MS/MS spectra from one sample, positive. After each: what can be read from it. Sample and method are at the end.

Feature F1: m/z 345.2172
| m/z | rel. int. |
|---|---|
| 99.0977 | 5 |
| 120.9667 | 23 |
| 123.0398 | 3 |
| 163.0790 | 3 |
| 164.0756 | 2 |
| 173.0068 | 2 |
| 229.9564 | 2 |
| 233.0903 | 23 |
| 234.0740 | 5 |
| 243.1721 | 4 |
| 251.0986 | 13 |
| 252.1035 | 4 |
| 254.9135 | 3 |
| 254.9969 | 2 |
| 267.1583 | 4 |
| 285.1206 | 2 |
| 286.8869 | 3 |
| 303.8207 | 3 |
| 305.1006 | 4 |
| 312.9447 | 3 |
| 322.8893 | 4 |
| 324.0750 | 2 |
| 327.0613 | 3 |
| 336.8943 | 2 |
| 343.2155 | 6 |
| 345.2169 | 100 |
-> Tentative composition C16H35NaO4P+. tR 7.8 min.

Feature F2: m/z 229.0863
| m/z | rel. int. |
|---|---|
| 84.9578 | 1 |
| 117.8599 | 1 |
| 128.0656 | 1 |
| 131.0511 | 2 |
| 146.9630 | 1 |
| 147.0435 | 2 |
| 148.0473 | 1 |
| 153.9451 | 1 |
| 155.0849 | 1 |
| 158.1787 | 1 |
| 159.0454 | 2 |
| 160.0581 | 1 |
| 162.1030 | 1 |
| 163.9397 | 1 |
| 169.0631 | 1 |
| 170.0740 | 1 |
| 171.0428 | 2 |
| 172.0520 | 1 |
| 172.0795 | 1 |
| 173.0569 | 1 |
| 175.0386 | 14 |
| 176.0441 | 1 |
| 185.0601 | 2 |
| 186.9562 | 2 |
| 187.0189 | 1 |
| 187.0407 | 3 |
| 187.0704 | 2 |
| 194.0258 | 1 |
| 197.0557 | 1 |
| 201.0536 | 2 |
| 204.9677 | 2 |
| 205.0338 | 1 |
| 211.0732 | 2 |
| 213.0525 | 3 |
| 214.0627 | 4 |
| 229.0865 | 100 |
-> Composition C14H13O3+; not identified further. This scan alone may not settle the call. tR 7.1 min.

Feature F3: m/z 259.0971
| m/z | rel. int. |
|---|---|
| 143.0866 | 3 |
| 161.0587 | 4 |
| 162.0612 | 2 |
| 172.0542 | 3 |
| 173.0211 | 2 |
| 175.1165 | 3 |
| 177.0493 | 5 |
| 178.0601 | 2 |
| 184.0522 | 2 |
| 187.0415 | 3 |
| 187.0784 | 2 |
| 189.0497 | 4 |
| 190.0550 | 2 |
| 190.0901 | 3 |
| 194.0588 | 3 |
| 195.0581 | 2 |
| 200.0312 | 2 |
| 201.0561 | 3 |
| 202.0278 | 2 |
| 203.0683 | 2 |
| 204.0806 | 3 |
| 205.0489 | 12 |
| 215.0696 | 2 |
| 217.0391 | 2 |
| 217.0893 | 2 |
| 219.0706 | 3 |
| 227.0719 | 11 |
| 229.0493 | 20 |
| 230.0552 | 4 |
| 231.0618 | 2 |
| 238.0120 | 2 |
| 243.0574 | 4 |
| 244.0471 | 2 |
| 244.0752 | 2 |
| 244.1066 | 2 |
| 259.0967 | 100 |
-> Composition C15H15O4+; not identified further. tR 8.0 min.

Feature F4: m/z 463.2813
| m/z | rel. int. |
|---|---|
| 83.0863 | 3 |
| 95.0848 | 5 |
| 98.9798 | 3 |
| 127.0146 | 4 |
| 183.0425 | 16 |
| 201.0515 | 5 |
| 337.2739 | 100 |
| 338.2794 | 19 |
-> Likely formula C23H43O7P ([M+H]+, ion C23H44O7P+). Likely class: Glycerophospholipids. This scan alone may not settle the call. (p = 0.91). tR 8.1 min.
Candidates for C23H43O7P [M+H]+, with the chance of each: CCCCCC=CCC=CCCCCCCCC(=O)OCC(O)COP(=O)(O)OCC (45%) | CCCCCC=CCC=CCCCCCCCC(=O)OCC(O)COP(=O)(OC)OC (in silico) (4%) | CCCCCC=CCC=CCCCCCCCC(=O)OC(CO)COP(=O)(O)OCC (in silico) (3%) | other (48%)
Annotated peaks: 95.0848 = C7H11+ | 183.0425 = C5H12O5P+ | 201.0515 = C5H14O6P+ | 337.2739 = C21H37O3+

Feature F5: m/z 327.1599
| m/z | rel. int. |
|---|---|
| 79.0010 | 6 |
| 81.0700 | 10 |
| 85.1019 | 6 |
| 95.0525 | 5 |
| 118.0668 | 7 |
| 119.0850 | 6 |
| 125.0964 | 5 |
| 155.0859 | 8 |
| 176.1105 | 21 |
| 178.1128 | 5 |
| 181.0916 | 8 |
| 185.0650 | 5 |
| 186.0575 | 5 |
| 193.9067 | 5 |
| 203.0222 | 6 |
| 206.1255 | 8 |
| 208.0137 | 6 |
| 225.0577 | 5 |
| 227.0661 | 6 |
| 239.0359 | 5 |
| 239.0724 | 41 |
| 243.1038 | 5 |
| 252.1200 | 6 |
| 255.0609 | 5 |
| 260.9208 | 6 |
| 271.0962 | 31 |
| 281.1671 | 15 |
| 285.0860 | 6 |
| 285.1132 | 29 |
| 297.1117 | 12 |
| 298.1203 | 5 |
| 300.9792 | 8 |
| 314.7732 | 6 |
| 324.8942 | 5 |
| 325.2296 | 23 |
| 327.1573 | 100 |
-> Losses from the precursor: C3H6 to 285.1132, C4H8 to 271.0962. Low-mass fragments fit 155.0859 C12H11+, 125.0964 C8H13O+, 119.0850 C9H11+, 85.1019 C6H13+, 81.0700 C6H9+. No confident formula. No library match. tR 7.3 min.

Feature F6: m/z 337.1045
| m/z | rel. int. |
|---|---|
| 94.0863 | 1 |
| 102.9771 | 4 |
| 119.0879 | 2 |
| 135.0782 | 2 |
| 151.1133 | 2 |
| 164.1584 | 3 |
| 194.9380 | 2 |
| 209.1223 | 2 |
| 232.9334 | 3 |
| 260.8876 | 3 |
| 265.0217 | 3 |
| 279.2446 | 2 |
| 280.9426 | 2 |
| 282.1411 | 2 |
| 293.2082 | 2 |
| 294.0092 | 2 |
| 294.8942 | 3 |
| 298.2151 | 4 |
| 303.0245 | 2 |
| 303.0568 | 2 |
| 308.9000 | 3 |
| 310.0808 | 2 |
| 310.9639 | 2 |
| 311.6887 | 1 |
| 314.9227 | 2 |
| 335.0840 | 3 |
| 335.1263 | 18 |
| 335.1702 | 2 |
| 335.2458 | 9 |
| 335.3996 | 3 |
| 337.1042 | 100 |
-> Tentative composition C18H18NaO5+. This ion alone may not settle the call. tR 7.0 min.

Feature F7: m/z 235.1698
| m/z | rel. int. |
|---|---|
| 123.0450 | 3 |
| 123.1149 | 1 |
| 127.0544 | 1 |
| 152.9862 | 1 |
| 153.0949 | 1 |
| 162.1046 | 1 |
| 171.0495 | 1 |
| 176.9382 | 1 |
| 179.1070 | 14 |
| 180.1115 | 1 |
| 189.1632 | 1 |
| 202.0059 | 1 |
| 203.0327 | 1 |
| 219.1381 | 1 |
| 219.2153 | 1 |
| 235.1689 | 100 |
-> [M+H]+ of C15H22O2, probably 3,5-Ditert-butyl-4-hydroxybenzaldehyde, CC(C)(C)c1cc(C=O)cc(C(C)(C)C)c1O. (p = 0.86). tR 7.1 min.
Candidates for C15H22O2 [M+H]+, with the chance of each: 3,5-Ditert-butyl-4-hydroxybenzaldehyde, CC(C)(C)c1cc(C=O)cc(C(C)(C)C)c1O (86%) | 3,5-Di-tert-butylsalicylaldehyde, CC(C)(C)c1cc(C=O)c(O)c(C(C)(C)C)c1 (5%) | other (9%)
Annotated peaks: 123.0450 = C7H7O2+ | 127.0544 = C10H7+ | 179.1070 = C11H15O2+ (*c1cc(C=O)cc(C(C)(C)C)c1O) | 189.1632 = C14H21+ | 219.1381 = C14H19O2+ | 235.1689 = C15H23O2+ (precursor)

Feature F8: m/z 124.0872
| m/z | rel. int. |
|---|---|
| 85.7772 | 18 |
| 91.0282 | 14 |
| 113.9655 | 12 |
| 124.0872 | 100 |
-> Tentative composition C6H10N3+. This scan alone may not settle the call. tR 7.2 min.

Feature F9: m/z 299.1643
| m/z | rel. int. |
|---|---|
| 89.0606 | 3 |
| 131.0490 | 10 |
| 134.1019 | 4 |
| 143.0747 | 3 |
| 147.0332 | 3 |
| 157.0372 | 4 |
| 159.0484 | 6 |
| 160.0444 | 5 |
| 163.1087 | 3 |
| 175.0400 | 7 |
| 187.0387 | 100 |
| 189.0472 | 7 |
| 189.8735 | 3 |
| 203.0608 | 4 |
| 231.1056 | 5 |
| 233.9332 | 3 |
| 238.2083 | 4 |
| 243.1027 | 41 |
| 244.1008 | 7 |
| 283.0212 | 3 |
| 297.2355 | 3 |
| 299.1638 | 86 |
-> Tentative composition C19H23O3+. This scan alone may not settle the call. (p = 0.87). tR 7.2 min.
Candidates for C19H22O3 [M+H]+, with the chance of each: 7-hydroxy-6,8-bis(3-methylbut-2-enyl)chromen-2-one, CC(C)=CCc1cc2ccc(=O)oc2c(CC=C(C)C)c1O (11%) | 7-hydroxy-5,6-bis(3-methylbut-2-enyl)chromen-2-one, CC(C)=CCc1c(O)cc2oc(=O)ccc2c1CC=C(C)C (4%) | other (85%)
Annotated peaks: 131.0490 = C9H7O+ | 175.0400 = C10H7O3+ | 187.0387 = C11H7O3+ | 243.1027 = C15H15O3+ | 299.1638 = C19H23O3+ (precursor)

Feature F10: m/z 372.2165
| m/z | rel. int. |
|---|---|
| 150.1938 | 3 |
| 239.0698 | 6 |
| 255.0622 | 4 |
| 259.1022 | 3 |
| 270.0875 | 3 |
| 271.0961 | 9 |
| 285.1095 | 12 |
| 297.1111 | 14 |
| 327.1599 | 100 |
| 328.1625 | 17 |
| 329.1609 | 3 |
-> Tentative composition C22H30NO4+. This scan alone may not settle the call. (p = 0.74). tR 8.0 min.
Annotated peaks: 271.0961 = C16H15O4+ | 327.1599 = C20H23O4+

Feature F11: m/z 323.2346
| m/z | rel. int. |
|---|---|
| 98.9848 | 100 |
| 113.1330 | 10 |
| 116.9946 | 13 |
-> [M+H]+ of C16H35O4P; best candidate, uncertain: Bis(2-ethylhexyl) phosphate, CCCCC(CC)COP(=O)(O)OCC(CC)CCCC. (p = 0.62). tR 7.8 min.
Candidates for C16H35O4P [M+H]+, with the chance of each: Bis(2-ethylhexyl) phosphate, CCCCC(CC)COP(=O)(O)OCC(CC)CCCC (62%) | other (38%)
Annotated peaks: 98.9848 = H4O4P+ | 113.1330 = C8H17+

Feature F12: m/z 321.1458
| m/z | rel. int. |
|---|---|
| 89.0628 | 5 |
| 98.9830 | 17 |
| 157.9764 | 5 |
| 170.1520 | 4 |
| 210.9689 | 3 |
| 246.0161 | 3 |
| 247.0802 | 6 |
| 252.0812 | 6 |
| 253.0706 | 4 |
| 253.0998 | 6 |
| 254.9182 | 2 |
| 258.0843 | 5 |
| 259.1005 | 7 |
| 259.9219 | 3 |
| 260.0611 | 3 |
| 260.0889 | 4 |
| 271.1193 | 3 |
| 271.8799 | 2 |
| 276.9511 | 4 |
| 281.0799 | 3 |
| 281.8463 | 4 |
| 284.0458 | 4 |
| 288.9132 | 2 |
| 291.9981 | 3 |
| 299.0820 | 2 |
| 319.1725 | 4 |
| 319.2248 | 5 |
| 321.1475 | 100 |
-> Composition C19H22NaO3+; not identified further. This ion alone may not settle the call. tR 8.1 min.

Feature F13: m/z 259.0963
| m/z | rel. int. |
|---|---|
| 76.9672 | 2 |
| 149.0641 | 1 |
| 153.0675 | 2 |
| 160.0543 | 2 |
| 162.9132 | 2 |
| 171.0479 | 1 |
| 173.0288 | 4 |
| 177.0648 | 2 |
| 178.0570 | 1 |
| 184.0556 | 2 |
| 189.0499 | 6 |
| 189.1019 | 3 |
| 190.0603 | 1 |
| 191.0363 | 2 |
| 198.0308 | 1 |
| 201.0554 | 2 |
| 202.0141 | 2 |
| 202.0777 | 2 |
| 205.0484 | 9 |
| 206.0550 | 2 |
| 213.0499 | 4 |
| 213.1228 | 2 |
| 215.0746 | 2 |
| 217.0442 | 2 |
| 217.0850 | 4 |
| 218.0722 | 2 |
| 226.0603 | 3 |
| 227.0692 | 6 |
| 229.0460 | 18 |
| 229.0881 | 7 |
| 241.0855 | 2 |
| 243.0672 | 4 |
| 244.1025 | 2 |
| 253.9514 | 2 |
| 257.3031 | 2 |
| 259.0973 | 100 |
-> Composition C15H15O4+; not identified further. tR 7.7 min.

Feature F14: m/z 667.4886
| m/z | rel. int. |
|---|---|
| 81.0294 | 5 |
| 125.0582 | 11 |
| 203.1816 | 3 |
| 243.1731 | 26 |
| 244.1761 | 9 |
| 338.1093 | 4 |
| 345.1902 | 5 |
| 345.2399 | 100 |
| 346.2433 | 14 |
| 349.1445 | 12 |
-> Tentative composition C40H68NaO6+. (p = 0.57). tR 8.0 min.
Annotated peaks: 125.0582 = C5H10NaO2+ | 243.1731 = C15H24NaO+ | 345.2399 = C20H34NaO3+

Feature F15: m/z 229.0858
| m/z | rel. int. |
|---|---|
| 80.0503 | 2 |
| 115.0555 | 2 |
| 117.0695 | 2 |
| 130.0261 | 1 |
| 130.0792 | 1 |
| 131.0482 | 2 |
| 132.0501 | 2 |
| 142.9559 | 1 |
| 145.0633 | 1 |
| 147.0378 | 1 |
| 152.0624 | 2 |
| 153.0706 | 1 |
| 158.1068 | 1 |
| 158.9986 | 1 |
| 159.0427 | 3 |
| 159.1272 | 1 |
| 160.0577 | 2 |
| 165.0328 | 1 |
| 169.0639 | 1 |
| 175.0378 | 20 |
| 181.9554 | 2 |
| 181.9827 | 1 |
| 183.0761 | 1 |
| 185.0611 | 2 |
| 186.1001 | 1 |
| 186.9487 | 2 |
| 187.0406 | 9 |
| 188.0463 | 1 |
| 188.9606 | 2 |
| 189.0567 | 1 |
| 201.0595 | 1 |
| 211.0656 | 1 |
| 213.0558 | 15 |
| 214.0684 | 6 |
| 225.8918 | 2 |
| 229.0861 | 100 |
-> Composition C14H13O3+; not identified further. tR 7.5 min.

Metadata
Sample origin: Citrus sinensis
Instrument: maXis 4G
Preparation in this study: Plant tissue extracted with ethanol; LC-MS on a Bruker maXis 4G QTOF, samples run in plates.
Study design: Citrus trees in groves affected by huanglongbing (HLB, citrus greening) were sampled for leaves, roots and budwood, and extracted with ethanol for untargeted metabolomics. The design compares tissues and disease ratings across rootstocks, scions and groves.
Run details: genotype: rootstock: Swingle; material: Budwood; health: Sick; hlb disease rating: 4; strain: Valencia
Dataset: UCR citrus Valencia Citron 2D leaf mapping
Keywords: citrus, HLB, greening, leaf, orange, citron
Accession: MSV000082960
